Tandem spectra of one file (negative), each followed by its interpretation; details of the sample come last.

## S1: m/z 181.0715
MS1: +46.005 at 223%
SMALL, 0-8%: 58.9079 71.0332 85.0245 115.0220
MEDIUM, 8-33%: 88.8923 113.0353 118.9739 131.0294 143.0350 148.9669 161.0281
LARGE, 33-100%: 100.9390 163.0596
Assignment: Tentative composition C6H13O6-. Much of the strong signal is not assigned to this ion. Eluted at 981 s. Collision energy 35.

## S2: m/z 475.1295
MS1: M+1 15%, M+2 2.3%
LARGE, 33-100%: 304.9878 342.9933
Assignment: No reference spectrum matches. Formula candidates: C21H23N4O7S- 0.24. Eluted at 984 s. Collision energy 35.

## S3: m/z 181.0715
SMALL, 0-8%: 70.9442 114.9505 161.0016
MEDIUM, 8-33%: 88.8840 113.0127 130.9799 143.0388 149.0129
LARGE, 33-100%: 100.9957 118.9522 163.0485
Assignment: Tentative composition C6H13O6-. This scan alone may not settle the call. Much of the strong signal is not assigned to this ion. The spectrum may be mixed. Eluted at 985 s. Collision energy 35.

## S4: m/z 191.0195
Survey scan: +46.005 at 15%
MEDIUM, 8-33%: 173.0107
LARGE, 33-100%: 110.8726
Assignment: Tentative composition C6H7O7-. Much of the strong signal is not assigned to this ion. Eluted at 987 s. Collision energy 35.

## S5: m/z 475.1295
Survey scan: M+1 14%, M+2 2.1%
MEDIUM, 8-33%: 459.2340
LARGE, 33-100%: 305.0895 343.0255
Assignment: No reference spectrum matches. Formula candidates: C24H22F3N2O3S- 0.47. Eluted at 987 s. Collision energy 35.

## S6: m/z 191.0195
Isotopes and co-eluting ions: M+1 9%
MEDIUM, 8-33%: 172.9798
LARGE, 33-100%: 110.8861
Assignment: Composition C6H7O7-; not identified further. This scan alone may not settle the call. Much of the strong signal is not assigned to this ion. Eluted at 989 s. Collision energy 35.

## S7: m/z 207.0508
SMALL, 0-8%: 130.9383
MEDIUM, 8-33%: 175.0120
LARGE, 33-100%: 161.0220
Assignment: Tentative composition C7H11O7-. Possibly formed in the source. Much of the strong signal is not assigned to this ion. Eluted at 994 s. Collision energy 35.

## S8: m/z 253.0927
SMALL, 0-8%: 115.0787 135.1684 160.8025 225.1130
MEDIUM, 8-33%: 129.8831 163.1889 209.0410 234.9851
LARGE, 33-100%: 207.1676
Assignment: Tentative composition C9H17O8-. This scan alone may not settle the call. Much of the strong signal is not assigned to this ion. Eluted at 1003 s. Collision energy 35.

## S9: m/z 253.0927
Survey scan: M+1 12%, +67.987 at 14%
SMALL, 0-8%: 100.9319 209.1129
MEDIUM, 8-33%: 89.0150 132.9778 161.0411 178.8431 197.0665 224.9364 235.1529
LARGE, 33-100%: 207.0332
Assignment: Tentative composition C9H17O8-. Much of the strong signal is not assigned to this ion. Eluted at 1007 s. Collision energy 35.

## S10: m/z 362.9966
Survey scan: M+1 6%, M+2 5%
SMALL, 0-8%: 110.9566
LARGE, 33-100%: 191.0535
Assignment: Reads as inorganic or metal-containing ion. This scan alone may not settle the call. Eluted at 1009 s. Collision energy 35.

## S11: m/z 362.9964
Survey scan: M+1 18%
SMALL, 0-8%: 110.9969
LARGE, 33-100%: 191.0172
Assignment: Reads as inorganic or metal-containing ion. This scan alone may not settle the call. Eluted at 1014 s. Collision energy 35.

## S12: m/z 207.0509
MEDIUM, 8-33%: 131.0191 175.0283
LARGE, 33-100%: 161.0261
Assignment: Tentative composition C7H11O7-. Much of the strong signal is not assigned to this ion. Eluted at 1027 s. Collision energy 35.

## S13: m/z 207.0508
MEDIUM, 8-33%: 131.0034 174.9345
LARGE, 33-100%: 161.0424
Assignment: Tentative composition C7H11O7-. Eluted at 1035 s. Collision energy 35.

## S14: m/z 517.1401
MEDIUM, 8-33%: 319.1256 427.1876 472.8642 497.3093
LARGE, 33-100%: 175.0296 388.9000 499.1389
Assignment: Tentative composition C18H29O17-. Much of the strong signal is not assigned to this ion. The spectrum may be mixed. Eluted at 1037 s. Collision energy 35.

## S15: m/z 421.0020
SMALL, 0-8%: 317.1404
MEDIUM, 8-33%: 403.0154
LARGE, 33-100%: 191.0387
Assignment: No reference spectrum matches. Formula candidates: C15H13BrF3N2O4- 0.92. If right, neutral C15H14BrF3N2O4, [M-H]-. Eluted at 1038 s. Collision energy 35.

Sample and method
Listed for the study as a whole: Petroselinum crispum, blank sample
Acquired on: LTQ-FT (Thermo Fisher Scientific)
Sample metadata: treatment: cultivation shelf grown, 34S labeled; organism: Petroselinum crispum; tissue: root
Project: LC-MS analysis of parsley
Accession: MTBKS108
